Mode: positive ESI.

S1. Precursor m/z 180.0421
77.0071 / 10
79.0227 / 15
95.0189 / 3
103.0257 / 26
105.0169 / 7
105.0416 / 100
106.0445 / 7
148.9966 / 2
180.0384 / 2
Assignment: Candidate ion formulas, none certain: C5H11NO4P+, score 0.56. Top candidate: [M+H]+ of C5H10NO4P. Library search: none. It comes off at 0.9 min.

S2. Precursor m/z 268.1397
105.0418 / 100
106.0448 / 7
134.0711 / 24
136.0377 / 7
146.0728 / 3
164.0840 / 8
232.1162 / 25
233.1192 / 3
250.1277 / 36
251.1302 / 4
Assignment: Neutral losses: H2O to 250.1277. Tentatively voglibose, OCC(CO)NC1CC(O)(CO)C(O)C(O)C1O (C10H21NO7, [M+H]+). It comes off at 1.1 min.
Possible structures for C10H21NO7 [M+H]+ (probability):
voglibose, OCC(CO)NC1CC(O)(CO)C(O)C(O)C1O (0.64)
none of these (0.36)

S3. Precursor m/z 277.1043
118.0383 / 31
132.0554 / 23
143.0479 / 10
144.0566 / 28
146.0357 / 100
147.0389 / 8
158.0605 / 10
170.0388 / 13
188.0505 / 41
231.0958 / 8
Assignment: Likely calcium adduct ion: CaC13H21N2S+. It comes off at 1.8 min.

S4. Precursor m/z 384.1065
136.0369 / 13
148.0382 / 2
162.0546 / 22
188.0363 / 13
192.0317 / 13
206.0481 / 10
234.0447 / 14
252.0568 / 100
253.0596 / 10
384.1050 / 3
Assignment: Candidate ion formulas, none certain: C16H22N3O4S2+, score 0.13. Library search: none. It comes off at 0.7 min.

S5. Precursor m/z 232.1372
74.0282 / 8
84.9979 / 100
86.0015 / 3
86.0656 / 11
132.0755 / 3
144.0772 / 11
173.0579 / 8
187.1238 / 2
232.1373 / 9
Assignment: Candidate ion formulas, none certain: C11H22NO2S+, score 0.09. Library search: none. It comes off at 0.7 min.

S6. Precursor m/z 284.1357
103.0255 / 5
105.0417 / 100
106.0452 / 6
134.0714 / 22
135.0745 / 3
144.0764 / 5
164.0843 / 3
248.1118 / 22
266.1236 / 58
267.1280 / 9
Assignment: Neutral losses: H2O to 266.1236. Candidate ion formulas, none certain: C11H18N5O4+, score 0.66; C10H22NO8+, score 0.34. Top candidate: [M+H]+ of C11H17N5O4. Under C11H18N5O4+: main product ions: 266.1236 C11H16N5O3+, 134.0714 C7H8N3+. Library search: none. It comes off at 0.8 min.

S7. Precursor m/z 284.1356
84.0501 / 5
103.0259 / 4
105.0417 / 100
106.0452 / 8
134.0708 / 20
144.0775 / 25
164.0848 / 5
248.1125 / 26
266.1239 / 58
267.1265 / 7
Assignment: Neutral losses: H2O to 266.1239. By mass alone: 134.0708 C7H8N3+. Candidate ion formulas, none certain: C11H18N5O4+, score 0.63; C10H22NO8+, score 0.37. Top candidate: [M+H]+ of C11H17N5O4. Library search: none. It comes off at 0.8 min.

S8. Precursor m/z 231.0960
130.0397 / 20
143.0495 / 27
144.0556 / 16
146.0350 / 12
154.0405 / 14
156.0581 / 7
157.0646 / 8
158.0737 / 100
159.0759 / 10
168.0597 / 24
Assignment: No formula scored well. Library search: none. It comes off at 2.0 min.

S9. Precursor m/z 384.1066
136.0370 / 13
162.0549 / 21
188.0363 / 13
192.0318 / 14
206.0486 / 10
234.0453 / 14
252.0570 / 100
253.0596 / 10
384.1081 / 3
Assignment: Candidate ion formulas, none certain: C16H22N3O4S2+, score 0.14. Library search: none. It comes off at 0.7 min.

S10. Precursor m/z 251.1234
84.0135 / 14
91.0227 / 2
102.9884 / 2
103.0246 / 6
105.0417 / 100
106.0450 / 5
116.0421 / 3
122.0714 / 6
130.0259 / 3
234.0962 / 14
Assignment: Neutral losses: NH3 to 234.0962. Candidate ion formulas, none certain: C9H19N2O6+, score 0.21. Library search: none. It comes off at 2.2 min.

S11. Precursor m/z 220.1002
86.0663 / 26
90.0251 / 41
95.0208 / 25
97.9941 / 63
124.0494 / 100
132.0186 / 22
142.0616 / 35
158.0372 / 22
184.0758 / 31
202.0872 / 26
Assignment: No formula scored well. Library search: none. It comes off at 0.6 min.

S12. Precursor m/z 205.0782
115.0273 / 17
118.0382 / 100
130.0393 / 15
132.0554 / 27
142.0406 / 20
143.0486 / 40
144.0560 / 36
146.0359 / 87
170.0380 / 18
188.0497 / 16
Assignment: No formula scored well. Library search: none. It comes off at 1.0 min.

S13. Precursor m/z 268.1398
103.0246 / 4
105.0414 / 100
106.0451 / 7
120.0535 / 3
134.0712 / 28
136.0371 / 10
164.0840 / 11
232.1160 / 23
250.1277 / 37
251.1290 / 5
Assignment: Neutral losses: H2O to 250.1277. Tentatively voglibose, OCC(CO)NC1CC(O)(CO)C(O)C(O)C1O (C10H21NO7, [M+H]+). It comes off at 1.1 min.
Possible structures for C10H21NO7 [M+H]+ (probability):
voglibose, OCC(CO)NC1CC(O)(CO)C(O)C(O)C1O (0.64)
none of these (0.36)

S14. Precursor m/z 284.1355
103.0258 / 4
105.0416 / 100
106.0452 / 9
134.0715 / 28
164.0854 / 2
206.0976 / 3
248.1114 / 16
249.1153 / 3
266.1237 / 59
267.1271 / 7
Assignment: Neutral losses: H2O to 266.1237. Candidate ion formulas, none certain: C10H22NO8+, score 0.37. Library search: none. It comes off at 0.8 min.

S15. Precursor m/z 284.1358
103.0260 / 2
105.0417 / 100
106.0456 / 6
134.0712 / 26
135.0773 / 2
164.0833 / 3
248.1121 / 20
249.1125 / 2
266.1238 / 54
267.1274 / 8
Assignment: Neutral losses: H2O to 266.1238. Candidate ion formulas, none certain: C11H18N5O4+, score 0.69; C10H22NO8+, score 0.31. Top candidate: [M+H]+ of C11H17N5O4. Under C11H18N5O4+: main product ions: 266.1238 C11H16N5O3+, 134.0712 C7H8N3+. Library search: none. It comes off at 0.8 min.

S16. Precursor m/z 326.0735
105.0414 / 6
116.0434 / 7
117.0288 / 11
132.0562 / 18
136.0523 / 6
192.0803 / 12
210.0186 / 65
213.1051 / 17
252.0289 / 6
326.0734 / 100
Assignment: Candidate ion formulas, none certain: C14H17ClN3O2S+, score 0.59. Top candidate: [M+H]+ of C14H16ClN3O2S. Under C14H17ClN3O2S+: main product ions: 192.0803 C6H14N3O2S+, 132.0562 C7H6N3+. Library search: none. It comes off at 1.0 min.

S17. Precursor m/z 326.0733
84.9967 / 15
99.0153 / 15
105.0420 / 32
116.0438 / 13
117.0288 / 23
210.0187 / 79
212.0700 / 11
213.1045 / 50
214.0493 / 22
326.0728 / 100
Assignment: No formula scored well. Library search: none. It comes off at 1.1 min.

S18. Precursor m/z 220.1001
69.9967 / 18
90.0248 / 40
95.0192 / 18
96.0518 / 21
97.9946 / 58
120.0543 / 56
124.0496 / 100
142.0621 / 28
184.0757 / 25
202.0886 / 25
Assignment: Neutral losses: H2O to 202.0886. No formula scored well. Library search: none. It comes off at 0.7 min.

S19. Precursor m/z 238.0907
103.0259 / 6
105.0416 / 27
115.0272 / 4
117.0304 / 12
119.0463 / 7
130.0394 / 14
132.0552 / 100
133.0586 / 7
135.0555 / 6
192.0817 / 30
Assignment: No formula scored well. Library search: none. It comes off at 1.0 min.

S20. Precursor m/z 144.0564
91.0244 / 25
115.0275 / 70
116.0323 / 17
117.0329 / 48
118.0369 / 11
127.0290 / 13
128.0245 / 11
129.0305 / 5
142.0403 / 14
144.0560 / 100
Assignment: Neutral losses: NH3 to 127.0290. No formula scored well. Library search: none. It comes off at 1.4 min.

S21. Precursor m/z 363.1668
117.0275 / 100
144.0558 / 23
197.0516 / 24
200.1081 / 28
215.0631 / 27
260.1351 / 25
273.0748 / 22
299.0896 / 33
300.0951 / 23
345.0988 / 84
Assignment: No formula scored well. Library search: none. It comes off at 1.4 min.

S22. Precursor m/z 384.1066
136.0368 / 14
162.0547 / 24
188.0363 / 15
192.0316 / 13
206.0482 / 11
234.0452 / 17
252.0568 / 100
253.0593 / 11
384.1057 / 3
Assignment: Candidate ion formulas, none certain: C16H22N3O4S2+, score 0.14. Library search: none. It comes off at 0.7 min.

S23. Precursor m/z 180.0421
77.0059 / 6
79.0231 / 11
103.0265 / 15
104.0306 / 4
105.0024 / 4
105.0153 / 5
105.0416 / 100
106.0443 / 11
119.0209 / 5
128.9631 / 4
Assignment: Candidate ion formulas, none certain: C5H11NO4P+, score 0.23. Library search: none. It comes off at 1.2 min.

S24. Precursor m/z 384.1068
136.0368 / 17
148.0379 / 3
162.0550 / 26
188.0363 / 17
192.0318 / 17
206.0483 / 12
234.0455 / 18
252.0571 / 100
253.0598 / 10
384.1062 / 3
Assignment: Candidate ion formulas, none certain: C16H22N3O4S2+, score 0.08. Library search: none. It comes off at 0.8 min.

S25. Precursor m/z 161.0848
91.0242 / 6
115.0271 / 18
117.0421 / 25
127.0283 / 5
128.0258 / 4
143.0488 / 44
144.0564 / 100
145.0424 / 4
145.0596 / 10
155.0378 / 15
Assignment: Likely calcium adduct ion: CaC6H17O2+. It comes off at 1.3 min.

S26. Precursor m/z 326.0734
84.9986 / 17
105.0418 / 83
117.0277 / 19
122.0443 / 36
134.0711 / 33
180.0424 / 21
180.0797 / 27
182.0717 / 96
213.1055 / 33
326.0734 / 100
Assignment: By mass alone: 134.0711 C7H8N3+. No formula scored well. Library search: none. It comes off at 0.9 min.

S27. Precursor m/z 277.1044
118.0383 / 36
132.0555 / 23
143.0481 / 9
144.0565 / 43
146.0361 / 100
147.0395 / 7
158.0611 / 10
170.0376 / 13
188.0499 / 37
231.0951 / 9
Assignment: Likely calcium adduct ion: CaC13H21N2S+. It comes off at 1.9 min.

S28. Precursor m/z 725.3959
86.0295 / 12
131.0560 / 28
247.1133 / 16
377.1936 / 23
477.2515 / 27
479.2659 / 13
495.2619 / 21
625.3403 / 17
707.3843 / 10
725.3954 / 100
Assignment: Neutral losses: H2O to 707.3843. No formula scored well. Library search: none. It comes off at 2.3 min.

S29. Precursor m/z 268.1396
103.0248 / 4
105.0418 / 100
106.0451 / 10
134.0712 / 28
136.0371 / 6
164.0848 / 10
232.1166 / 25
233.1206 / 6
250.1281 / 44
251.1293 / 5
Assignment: Neutral losses: H2O to 250.1281, 2 H2O to 232.1166. Tentatively voglibose, OCC(CO)NC1CC(O)(CO)C(O)C(O)C1O (C10H21NO7, [M+H]+). It comes off at 1.2 min.
Possible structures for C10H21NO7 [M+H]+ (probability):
voglibose, OCC(CO)NC1CC(O)(CO)C(O)C(O)C1O (0.64)
none of these (0.36)

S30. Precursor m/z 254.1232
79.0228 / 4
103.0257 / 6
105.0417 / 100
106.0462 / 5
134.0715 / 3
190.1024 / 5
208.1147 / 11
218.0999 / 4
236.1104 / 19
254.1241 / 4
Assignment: Candidate ion formulas, none certain: C9H20NO7+, score 0.46. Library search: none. It comes off at 1.0 min.

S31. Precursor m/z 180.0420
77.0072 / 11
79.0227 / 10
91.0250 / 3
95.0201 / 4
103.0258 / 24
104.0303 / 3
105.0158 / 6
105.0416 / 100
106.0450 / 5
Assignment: Candidate ion formulas, none certain: C5H11NO4P+, score 0.29. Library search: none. It comes off at 1.1 min.

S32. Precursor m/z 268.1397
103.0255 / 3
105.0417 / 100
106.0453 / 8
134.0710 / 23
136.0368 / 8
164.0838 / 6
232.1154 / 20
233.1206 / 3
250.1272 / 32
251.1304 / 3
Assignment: Tentatively voglibose, OCC(CO)NC1CC(O)(CO)C(O)C(O)C1O (C10H21NO7, [M+H]+). It comes off at 1.2 min.
Possible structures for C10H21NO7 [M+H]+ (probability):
voglibose, OCC(CO)NC1CC(O)(CO)C(O)C(O)C1O (0.64)
none of these (0.36)

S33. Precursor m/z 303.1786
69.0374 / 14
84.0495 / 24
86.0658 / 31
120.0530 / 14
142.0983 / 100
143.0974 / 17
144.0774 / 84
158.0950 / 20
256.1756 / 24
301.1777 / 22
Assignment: No formula scored well. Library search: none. It comes off at 2.7 min.

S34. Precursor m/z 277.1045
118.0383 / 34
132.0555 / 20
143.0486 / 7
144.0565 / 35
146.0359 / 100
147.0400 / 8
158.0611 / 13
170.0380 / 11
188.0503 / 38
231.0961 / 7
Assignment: Likely calcium adduct ion: CaC13H21N2S+. It comes off at 1.9 min.

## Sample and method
Species named by the depositors: Several mushrooms species
Mass spectrometer: impact HD
Study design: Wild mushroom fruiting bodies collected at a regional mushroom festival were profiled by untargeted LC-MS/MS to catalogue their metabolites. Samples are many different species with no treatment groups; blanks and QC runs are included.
Sample: material: mushroom fruiting body tissue; setting: wild collected, mushroom festival, rural; extract: methanol
Study: Mount Pisgah Mushrooms 2019 Samples
MassIVE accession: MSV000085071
